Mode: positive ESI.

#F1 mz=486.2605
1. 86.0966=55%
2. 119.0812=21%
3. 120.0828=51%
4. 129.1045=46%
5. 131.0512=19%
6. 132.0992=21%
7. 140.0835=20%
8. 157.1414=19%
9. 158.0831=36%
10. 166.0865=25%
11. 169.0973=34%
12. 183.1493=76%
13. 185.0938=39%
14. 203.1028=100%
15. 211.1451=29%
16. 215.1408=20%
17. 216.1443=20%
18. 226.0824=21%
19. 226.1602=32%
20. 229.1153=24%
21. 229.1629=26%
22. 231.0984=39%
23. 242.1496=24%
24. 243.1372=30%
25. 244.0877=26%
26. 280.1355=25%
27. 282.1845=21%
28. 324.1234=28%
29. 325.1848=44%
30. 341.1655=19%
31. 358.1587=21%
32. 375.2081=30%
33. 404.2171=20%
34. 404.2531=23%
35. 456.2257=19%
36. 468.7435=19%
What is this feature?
Small ions: 119.0812 C4H11N2O2+, 86.0966 C5H12N+. Possible markers: 86.0966 (leucine or isoleucine immonium). It comes off at 3.3 min.

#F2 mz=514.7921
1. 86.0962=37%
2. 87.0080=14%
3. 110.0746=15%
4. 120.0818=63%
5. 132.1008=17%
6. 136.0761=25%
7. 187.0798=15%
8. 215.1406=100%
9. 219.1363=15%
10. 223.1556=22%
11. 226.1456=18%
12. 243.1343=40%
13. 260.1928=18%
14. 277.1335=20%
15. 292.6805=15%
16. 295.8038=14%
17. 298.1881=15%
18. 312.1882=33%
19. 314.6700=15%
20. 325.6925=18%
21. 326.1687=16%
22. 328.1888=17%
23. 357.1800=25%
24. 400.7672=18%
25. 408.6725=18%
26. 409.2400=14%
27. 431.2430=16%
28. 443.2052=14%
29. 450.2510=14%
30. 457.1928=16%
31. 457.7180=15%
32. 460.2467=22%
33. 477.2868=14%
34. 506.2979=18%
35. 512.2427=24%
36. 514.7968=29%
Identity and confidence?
Small ions: 136.0761 C8H10NO+, 87.0080 C3H3O3+, 86.0962 C5H12N+. Possible markers: 136.0761 (tyrosine immonium), 86.0962 (leucine or isoleucine immonium). It comes off at 3.6 min.

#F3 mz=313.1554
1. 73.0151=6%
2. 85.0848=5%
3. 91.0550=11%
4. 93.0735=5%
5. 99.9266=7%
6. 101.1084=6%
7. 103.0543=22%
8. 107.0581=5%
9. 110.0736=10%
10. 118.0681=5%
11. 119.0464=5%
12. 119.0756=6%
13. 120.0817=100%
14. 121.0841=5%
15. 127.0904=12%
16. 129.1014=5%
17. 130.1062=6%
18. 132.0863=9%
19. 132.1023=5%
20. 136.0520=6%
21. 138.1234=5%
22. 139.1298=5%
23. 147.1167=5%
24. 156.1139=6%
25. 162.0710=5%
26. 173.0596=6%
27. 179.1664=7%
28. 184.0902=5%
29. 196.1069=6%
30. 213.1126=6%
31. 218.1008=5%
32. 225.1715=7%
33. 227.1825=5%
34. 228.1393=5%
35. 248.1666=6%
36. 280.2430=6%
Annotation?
Ion formula probably C18H21N2O3+. The call may need more than this one scan. It comes off at 3.6 min.

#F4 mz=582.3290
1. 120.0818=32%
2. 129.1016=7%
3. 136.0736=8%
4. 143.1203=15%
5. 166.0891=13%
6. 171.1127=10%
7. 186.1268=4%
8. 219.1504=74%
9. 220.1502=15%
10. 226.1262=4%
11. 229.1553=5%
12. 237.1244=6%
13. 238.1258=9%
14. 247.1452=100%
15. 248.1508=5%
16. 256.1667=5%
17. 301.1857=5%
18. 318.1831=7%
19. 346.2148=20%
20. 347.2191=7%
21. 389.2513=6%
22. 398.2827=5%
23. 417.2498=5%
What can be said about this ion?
Ion formula probably C31H44N5O6+. It comes off at 4.2 min.
Assigned peaks: 129.1016 C6H13N2O+; 171.1127 C8H15N2O2+; 186.1268 C13H16N+; 219.1504 C13H19N2O+; 229.1553 C11H21N2O3+; 237.1244 C12H17N2O3+; 247.1452 C14H19N2O2+; 301.1857 C13H25N4O4+; 398.2827 C29H36N+; 417.2498 C22H33N4O4+

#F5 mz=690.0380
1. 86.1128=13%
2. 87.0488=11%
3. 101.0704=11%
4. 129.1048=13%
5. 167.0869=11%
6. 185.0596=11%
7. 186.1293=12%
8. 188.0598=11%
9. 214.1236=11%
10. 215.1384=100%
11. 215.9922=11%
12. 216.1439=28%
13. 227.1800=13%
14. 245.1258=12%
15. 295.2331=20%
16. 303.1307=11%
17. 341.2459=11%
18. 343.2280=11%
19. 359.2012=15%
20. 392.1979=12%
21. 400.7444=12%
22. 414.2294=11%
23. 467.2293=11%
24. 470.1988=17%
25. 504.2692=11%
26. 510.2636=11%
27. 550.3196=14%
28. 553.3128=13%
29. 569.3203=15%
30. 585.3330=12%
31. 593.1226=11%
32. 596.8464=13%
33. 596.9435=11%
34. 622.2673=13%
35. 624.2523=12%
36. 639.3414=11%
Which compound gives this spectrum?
Small ions: 101.0704 C4H9N2O+. It comes off at 4.7 min.

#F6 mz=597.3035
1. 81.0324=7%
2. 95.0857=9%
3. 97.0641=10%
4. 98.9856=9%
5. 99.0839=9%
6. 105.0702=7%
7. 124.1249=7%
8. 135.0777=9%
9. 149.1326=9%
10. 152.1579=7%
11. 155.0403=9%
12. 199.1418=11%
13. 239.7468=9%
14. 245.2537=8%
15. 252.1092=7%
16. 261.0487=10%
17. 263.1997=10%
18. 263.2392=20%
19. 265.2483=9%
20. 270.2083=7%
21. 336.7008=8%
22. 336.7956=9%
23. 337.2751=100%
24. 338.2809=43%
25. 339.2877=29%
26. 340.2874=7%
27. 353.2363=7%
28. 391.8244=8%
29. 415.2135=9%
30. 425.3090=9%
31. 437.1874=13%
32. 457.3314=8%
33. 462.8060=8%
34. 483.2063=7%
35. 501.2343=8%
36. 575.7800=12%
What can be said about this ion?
A weak lead: LPI 18:2, C27H49O12P, [M+H]+. It comes off at 6.3 min.
Assigned peaks: 81.0324 C5H5O+; 95.0857 C7H11+; 97.0641 C6H9O+; 105.0702 C8H9+; 149.1326 C11H17+; 263.1997 C17H27O2+; 337.2751 C21H37O3+; 339.2877 C21H39O3+; 415.2135 C24H31O6+; 425.3090 C21H45O8+

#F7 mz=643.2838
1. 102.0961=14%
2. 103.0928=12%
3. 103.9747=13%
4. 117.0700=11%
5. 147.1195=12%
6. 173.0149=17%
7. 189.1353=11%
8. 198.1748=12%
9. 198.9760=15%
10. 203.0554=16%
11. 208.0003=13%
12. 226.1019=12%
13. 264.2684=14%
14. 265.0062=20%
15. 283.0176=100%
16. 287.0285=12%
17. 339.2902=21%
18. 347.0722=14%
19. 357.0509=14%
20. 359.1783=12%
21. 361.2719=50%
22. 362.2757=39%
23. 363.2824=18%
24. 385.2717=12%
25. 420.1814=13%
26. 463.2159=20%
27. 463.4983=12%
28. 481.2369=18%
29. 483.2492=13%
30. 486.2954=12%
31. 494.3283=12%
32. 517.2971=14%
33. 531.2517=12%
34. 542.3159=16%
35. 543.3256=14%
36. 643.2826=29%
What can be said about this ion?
A weak lead: LPI 20:4, C29H49O12P, [M+Na]+. It comes off at 6.3 min.
Assigned peaks: 117.0700 C9H9+; 198.9760 C5H5NaO5P+; 203.0554 C8H11O6+; 283.0176 C6H13NaO9P+; 287.0285 C9H13NaO7P+; 339.2902 C21H39O3+; 481.2369 C25H38O7P+; 643.2826 precursor

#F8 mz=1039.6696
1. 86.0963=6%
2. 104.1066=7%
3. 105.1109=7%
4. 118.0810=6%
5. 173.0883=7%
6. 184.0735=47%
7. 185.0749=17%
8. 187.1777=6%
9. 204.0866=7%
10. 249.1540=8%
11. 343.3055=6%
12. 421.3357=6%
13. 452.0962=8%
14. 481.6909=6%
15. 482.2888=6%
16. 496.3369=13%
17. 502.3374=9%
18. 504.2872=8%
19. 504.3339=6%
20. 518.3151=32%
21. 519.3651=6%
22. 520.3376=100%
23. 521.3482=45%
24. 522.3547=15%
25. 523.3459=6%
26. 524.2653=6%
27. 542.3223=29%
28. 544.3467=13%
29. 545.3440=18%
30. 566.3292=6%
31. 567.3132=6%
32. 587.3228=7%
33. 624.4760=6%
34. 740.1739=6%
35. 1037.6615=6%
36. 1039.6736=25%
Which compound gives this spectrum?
Ion formula probably C52H101N2O14P2+. This ion alone may not settle the call. Some main peaks are unassigned, so the spectrum may be mixed. It comes off at 6.5 min.

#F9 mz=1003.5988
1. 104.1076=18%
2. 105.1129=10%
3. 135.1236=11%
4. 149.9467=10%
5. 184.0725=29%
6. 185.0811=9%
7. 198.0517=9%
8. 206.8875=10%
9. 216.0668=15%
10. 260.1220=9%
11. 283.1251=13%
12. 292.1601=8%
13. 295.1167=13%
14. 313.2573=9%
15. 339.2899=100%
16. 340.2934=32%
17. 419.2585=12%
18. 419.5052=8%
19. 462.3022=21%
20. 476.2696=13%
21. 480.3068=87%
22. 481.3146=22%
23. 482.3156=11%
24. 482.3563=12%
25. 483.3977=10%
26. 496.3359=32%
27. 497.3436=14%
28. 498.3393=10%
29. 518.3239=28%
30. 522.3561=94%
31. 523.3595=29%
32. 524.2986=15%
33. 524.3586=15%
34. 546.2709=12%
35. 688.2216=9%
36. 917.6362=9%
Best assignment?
Small ions: 105.1129 C3H13N4+, 104.1076 C5H14NO+. Possible markers: 104.1076 (choline). It comes off at 6.8 min.

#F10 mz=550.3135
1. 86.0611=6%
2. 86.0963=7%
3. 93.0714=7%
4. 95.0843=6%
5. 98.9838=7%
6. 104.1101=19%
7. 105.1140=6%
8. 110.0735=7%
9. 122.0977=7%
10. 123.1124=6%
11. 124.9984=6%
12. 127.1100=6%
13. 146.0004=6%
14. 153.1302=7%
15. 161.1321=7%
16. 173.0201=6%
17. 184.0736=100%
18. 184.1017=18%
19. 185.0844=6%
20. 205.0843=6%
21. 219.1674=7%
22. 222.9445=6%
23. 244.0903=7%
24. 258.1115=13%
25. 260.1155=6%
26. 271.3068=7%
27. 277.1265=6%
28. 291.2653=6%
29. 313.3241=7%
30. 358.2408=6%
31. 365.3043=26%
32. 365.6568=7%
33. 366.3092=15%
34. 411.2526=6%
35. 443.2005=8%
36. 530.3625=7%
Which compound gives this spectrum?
Ion formula probably C26H49NO9P+. Class: Glycerophospholipids. It comes off at 6.9 min.
Assigned peaks: 86.0963 C5H12N+; 98.9838 H4O4P+; 146.0004 C4H5NO3P+; 161.1321 C12H17+; 173.0201 C3H10O6P+; 184.0736 C5H15NO4P+; 205.0843 C12H13O3+; 365.3043 C23H41O3+

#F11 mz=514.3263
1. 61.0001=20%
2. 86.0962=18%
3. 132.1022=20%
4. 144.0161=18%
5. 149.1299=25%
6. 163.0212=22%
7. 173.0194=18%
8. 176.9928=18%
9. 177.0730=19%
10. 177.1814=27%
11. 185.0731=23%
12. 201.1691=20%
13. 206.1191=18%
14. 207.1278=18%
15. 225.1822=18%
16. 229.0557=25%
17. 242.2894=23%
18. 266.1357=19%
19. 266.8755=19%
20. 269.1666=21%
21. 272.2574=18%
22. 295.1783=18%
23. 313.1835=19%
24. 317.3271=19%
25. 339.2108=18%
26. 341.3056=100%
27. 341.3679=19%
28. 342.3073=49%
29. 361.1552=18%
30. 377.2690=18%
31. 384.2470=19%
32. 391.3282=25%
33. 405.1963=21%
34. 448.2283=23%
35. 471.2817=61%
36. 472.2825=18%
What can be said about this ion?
Ion formula probably C25H50NNaO6P+. This ion alone may not settle the call. It comes off at 7.8 min.

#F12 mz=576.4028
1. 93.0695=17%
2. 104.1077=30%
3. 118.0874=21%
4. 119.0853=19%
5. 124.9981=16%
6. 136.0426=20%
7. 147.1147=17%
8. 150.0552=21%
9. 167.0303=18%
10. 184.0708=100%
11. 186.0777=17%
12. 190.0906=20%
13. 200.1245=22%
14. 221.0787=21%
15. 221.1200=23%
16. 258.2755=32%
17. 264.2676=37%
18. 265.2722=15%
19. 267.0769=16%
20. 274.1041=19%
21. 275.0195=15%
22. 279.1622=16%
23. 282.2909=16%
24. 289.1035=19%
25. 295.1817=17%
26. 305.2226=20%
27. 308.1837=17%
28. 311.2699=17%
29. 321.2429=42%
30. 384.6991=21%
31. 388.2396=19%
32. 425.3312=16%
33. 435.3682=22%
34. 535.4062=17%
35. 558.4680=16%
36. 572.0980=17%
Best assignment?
Ion formula probably C30H59NO7P+. It comes off at 7.8 min.

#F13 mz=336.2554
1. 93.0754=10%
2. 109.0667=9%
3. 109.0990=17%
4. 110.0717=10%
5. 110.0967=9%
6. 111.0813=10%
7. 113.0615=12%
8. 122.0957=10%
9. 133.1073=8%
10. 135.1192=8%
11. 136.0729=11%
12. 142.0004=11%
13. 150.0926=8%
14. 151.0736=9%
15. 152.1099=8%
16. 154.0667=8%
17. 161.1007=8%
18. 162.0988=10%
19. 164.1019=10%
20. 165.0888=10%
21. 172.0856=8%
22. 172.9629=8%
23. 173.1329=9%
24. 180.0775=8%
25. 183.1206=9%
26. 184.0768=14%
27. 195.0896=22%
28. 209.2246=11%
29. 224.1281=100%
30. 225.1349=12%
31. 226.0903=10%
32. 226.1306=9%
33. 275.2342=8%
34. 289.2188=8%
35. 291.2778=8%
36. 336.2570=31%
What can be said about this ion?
Ion formula probably C20H34NO3+. It comes off at 8.2 min.
Assigned peaks: 110.0967 C7H12N+; 111.0813 C7H11O+; 122.0957 C8H12N+; 173.1329 C13H17+; 195.0896 C10H13NO3+•; 224.1281 C12H18NO3+; 225.1349 C12H19NO3+•

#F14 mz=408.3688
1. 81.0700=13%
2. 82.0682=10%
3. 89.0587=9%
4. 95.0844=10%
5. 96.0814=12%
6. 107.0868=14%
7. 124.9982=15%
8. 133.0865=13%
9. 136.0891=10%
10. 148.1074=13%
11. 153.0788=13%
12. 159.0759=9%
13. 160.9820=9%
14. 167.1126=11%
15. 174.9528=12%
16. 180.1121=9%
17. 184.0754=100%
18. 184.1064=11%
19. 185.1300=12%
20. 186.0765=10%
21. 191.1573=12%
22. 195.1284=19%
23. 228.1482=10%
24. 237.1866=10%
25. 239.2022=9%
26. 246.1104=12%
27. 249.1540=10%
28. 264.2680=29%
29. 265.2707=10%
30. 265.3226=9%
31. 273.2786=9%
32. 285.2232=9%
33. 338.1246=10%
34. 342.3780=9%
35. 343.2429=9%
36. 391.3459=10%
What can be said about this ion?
Small ions: 159.0759 C6H11N2O3+, 148.1074 C5H14N3O2+, 133.0865 C6H13O3+, 96.0814 C6H10N+, 89.0587 C4H9O2+, 81.0700 C6H9+. It comes off at 8.5 min.

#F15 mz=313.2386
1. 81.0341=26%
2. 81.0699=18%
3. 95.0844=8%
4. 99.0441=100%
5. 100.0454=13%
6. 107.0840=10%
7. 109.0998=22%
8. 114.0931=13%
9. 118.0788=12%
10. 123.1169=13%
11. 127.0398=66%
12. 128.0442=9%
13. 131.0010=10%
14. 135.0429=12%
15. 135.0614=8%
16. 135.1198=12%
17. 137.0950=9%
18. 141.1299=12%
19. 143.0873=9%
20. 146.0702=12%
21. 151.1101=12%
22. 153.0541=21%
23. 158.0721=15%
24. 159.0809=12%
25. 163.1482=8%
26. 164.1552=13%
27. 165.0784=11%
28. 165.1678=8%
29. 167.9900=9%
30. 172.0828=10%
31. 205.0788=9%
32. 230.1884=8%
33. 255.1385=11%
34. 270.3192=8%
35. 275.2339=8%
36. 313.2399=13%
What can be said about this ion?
C18H33O4+; most likely C18H32O4 as [M+H]+. No structure assigned. A better scan would help confirm this. It comes off at 8.8 min.
Assigned peaks: 81.0341 C5H5O+; 81.0699 C6H9+; 95.0844 C7H11+; 99.0441 C5H7O2+; 123.1169 C9H15+; 127.0398 C6H7O3+; 135.0429 C8H7O2+; 137.0950 C9H13O+; 153.0541 C8H9O3+; 159.0809 C11H11O+; 163.1482 C12H19+; 313.2399 precursor

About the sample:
Species named by the depositors: Pseudomonas aeruginosa group
MS platform: maXis
Health: cystic fibrosis
Material: sputum (uncultured)
Dataset: WinCF pH Experiments
Tags: cystic fibrosis
MassIVE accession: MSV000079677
